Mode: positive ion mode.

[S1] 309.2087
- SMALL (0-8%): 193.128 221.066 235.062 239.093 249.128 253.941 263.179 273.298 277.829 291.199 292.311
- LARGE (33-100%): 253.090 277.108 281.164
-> Ion formula C18H29O4+; adduct and structure open. A better scan would help confirm this. Much of the strong signal is not assigned to this ion. RT 1227 s.

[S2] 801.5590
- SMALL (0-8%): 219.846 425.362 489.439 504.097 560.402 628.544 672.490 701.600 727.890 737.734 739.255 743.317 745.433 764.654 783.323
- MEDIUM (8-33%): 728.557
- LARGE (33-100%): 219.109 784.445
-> Tentative composition C48H73N4O6+. This ion alone may not settle the call. RT 1281 s.

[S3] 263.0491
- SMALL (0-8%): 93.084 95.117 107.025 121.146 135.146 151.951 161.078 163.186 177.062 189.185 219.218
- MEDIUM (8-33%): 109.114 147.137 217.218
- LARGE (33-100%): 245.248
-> Tentative composition C13H12O4P+. A better scan would help confirm this. Much of the strong signal is not assigned to this ion. RT 1173 s.

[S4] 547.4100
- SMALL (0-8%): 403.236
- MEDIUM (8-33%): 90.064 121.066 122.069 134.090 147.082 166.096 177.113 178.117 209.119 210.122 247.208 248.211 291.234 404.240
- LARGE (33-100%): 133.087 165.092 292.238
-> By mass alone: 133.087 C6H13O3+, 121.066 C8H9O+. Tentative formulas, best first: C27H55N4O7+ 0.09. RT 1266 s.

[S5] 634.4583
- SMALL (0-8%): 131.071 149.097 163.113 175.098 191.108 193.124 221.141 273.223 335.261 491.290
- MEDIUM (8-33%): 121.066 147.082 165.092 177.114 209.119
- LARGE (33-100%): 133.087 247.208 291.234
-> Tentatively Nonoxynol-9, CCCCCCCCCc1ccc(OCCOCCOCCOCCOCCOCCOCCOCCOCCO)cc1 (C33H60O10, [M+NH4]+). Likely class: Phenol ethers. RT 1232 s.
Annotated peaks: 335.261: C21H35O3+ | 291.234: C19H31O2+ | 273.223: C19H29O+ | 247.208: C17H27O+ | 209.119: C12H17O3+ | 191.108: C12H15O2+ | 177.114: C8H17O4+ | 165.092: C10H13O2+ | 149.097: C10H13O+ | 147.082: C10H11O+ | 133.087: C6H13O3+ | 131.071: C6H11O3+ | 121.066: C8H9O+
Structure candidates for C33H60O10 [M+NH4]+, most likely first: Nonoxynol-9, CCCCCCCCCc1ccc(OCCOCCOCCOCCOCCOCCOCCOCCOCCO)cc1 (0.52) | CCC(C)CCC(CC)c1ccc(OCCOCCOCCOCCOCCOCCOCCOCCOCCO)cc1 (0.07) | CCC(C)CC(C)(CC)c1ccc(OCCOCCOCCOCCOCCOCCOCCOCCOCCO)cc1 (0.06) | CCCCCCC(C)(C)c1ccc(OCCOCCOCCOCCOCCOCCOCCOCCOCCO)cc1 (0.05) | none of these (0.30)

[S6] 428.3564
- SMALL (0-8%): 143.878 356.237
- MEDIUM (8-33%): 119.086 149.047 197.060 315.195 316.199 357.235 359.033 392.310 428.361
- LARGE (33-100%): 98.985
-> By mass alone: 149.047 C6H5N4O+, 119.086 C9H11+. RT 1206 s.

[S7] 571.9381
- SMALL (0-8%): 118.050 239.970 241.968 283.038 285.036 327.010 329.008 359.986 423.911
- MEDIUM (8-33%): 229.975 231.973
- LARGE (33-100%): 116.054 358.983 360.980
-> Likely inorganic or metal-containing ion. RT 1104 s.

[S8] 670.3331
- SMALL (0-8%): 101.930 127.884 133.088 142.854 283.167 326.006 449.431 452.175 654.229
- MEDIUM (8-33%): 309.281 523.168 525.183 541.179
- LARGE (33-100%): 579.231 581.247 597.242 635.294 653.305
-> Tentative composition C33H54NO9P2+. RT 1313 s.
Annotated peaks: 653.305: C33H51O9P2+ (loss of NH3) | 635.294: C33H49O8P2+ (loss of H2O + NH3) | 597.242: C29H43O9P2+ (loss of C4H11N) | 581.247: C29H43O8P2+ (loss of C4H11NO) | 541.179: C25H35O9P2+ | 525.183: C25H35O8P2+ | 309.281: C20H37O2+

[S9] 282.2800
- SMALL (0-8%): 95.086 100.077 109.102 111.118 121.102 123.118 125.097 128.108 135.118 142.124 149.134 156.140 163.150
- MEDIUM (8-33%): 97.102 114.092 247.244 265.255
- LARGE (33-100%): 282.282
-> A weak lead: FA 18:1 amide, C18H35NO, [M+H]+. RT 1295 s.
Annotated peaks: 282.282: C18H36NO+ precursor | 265.255: C18H33O+ (loss of NH3) | 247.244: C18H31+ (loss of H2O + NH3) | 156.140: C9H18NO+ | 149.134: C11H17+ | 142.124: C8H16NO+ | 135.118: C10H15+ | 128.108: C7H14NO+ | 125.097: C8H13O+ | 123.118: C9H15+ | 121.102: C9H13+ | 114.092: C6H12NO+ | 111.118: C8H15+ | 109.102: C8H13+ | 100.077: C5H10NO+ | 97.102: C7H13+ | 95.086: C7H11+

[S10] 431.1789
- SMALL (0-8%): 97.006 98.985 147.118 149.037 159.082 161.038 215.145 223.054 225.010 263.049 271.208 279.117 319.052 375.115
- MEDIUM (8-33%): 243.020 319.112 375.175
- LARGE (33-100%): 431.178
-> Precursor loses C4H8 to 375.115. By mass alone: 147.118 C11H15+. RT 1239 s.

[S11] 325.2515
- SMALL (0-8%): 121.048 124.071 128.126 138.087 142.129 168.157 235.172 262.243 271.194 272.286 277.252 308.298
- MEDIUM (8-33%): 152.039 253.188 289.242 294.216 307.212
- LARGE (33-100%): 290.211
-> Ion formula C18H33N2O3+; adduct and structure open. A better scan would help confirm this. RT 1195 s.

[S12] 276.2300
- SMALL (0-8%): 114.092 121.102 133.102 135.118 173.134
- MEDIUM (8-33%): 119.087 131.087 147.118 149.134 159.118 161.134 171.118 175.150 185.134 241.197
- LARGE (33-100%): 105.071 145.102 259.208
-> By mass alone: 114.092 C6H12NO+. RT 1152 s.

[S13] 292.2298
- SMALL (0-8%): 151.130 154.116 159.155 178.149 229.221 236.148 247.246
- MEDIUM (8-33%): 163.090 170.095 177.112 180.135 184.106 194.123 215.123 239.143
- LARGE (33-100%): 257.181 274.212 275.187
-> Tentative composition C18H30NO2+. Much of the strong signal is not assigned to this ion. RT 1264 s.

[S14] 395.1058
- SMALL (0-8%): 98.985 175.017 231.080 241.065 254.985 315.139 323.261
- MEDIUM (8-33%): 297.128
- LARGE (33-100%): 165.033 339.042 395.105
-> Precursor loses C4H8 to 339.042, H3PO4 to 297.128. Tentative formulas, best first: C15H25O8P2+ 0.43; C20H21NaO5P+ 0.09. RT 1269 s.

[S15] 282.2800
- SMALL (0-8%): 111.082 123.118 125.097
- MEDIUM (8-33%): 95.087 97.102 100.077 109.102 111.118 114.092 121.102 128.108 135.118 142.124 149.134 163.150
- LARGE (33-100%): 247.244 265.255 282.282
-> A weak lead: FA 18:1 amide, C18H35NO, [M+H]+. RT 1150 s.
Annotated peaks: 282.282: C18H36NO+ precursor | 265.255: C18H33O+ (loss of NH3) | 247.244: C18H31+ (loss of H2O + NH3) | 149.134: C11H17+ | 142.124: C8H16NO+ | 135.118: C10H15+ | 128.108: C7H14NO+ | 125.097: C8H13O+ | 123.118: C9H15+ | 121.102: C9H13+ | 114.092: C6H12NO+ | 111.118: C8H15+ | 111.082: C7H11O+ | 109.102: C8H13+ | 100.077: C5H10NO+ | 97.102: C7H13+ | 95.087: C7H11+

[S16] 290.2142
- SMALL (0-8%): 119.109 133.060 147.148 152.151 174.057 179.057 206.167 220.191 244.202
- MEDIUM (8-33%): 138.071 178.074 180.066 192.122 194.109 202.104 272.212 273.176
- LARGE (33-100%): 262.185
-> Tentative composition C18H28NO2+. Much of the strong signal is not assigned to this ion. RT 1104 s.

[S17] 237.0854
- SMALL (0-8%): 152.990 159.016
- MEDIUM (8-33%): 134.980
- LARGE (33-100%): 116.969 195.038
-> Probably not a sample metabolite as such: calcium adduct ion, CaC8H21O3S+. RT 1284 s.

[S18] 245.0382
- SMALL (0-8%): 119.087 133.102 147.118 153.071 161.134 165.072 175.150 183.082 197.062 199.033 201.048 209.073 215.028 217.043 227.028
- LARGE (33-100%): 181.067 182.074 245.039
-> Tentative composition C14H10ClO2+. RT 1128 s.
Annotated peaks: 245.039: C14H10ClO2+ precursor | 227.028: C14H8ClO+ (loss of H2O) | 217.043: C13H10ClO+ (loss of CO) | 199.033: C13H8Cl+ (loss of CH2O2) | 197.062: C13H9O2+ (loss of CHCl) | 182.074: C13H10O+• | 181.067: C13H9O+ (loss of CHClO) | 165.072: C13H9+ (loss of CHClO2) | 153.071: C12H9+ (loss of C2HClO2)

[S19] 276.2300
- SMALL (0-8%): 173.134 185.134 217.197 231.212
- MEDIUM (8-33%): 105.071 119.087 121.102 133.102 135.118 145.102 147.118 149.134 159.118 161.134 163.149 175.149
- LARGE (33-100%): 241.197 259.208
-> No confident match or formula. RT 1212 s.

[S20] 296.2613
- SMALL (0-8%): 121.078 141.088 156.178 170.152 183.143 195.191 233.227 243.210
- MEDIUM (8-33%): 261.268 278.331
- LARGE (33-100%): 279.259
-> Tentative composition C18H34NO2+. RT 1102 s.

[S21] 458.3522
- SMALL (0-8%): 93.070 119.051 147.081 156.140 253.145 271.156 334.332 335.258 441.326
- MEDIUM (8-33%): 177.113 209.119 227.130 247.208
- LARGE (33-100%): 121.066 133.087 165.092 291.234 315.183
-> [M+NH4]+ of C25H44O6; a weak lead is CCCCCCC(C)(C)c1ccc(OCCOCCOCCOCCOCCO)cc1 or something close to it. Likely class: Benzene and substituted derivatives. RT 1267 s.
Annotated peaks: 441.326: C25H45O6+ (loss of NH3) | 315.183: C16H27O6+ | 271.156: C14H23O5+ | 247.208: C17H27O+ | 227.130: C12H19O4+ | 209.119: C12H17O3+ | 165.092: C10H13O2+ | 147.081: C10H11O+ | 121.066: C8H9O+
Structure candidates for C25H44O6 [M+NH4]+, most likely first: CCCCCCC(C)(C)c1ccc(OCCOCCOCCOCCOCCO)cc1 (0.39) | CCCCCCCCCc1ccc(OCCOCCOCCOCCOCCO)cc1 (0.11) | CCCCCC(C)(CC)c1ccc(OCCOCCOCCOCCOCCO)cc1 (0.04) | CCC(C)CCC(CC)c1ccc(OCCOCCOCCOCCOCCO)cc1 (0.04) | none of these (0.42)

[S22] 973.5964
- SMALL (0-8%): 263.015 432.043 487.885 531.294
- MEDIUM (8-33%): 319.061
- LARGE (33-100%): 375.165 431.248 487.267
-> Tentative composition C58H87O8P2+. This ion alone may not settle the call. RT 1241 s.

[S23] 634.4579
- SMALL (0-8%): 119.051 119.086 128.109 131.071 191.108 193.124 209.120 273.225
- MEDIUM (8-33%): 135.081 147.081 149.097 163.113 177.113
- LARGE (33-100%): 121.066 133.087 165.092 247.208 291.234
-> Tentatively Nonoxynol-9, CCCCCCCCCc1ccc(OCCOCCOCCOCCOCCOCCOCCOCCOCCO)cc1 (C33H60O10, [M+NH4]+). Likely class: Phenol ethers. RT 1296 s.
Annotated peaks: 291.234: C19H31O2+ | 247.208: C17H27O+ | 209.120: C12H17O3+ | 193.124: C12H17O2+ | 177.113: C8H17O4+ | 165.092: C10H13O2+ | 163.113: C11H15O+ | 149.097: C10H13O+ | 147.081: C10H11O+ | 135.081: C9H11O+ | 133.087: C6H13O3+ | 131.071: C6H11O3+ | 121.066: C8H9O+ | 119.086: C9H11+
Structure candidates for C33H60O10 [M+NH4]+, most likely first: Nonoxynol-9, CCCCCCCCCc1ccc(OCCOCCOCCOCCOCCOCCOCCOCCOCCO)cc1 (0.51) | CCC(C)CCC(CC)c1ccc(OCCOCCOCCOCCOCCOCCOCCOCCOCCO)cc1 (0.07) | CCC(C)CC(C)(CC)c1ccc(OCCOCCOCCOCCOCCOCCOCCOCCOCCO)cc1 (0.06) | CCCCCCC(C)(C)c1ccc(OCCOCCOCCOCCOCCOCCOCCOCCOCCO)cc1 (0.05) | none of these (0.31)

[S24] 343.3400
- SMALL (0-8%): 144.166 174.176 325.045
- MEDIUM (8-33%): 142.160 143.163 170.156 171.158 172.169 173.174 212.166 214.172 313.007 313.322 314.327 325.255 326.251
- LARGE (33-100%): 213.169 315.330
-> By mass alone: 142.160 C9H20N+. RT 1283 s.

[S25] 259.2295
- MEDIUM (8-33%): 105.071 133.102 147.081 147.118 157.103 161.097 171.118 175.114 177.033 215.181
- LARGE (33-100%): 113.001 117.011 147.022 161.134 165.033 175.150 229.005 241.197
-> No annotation. RT 1322 s.

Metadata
Sample origin: Mus musculus
Mass spectrometer: LTQ Orbitrap Velos
Preparation in this study: Lipid extraction from about 2x10^5 dendritic cells; LC-MS in positive ion mode on an LTQ Orbitrap Velos.
Treatment: untreated
Material: dendritic cells
Time: 0 h
Method: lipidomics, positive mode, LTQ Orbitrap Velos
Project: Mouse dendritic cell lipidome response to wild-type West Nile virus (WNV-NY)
Tags: omics, proteomics, West Nile virus
MassIVE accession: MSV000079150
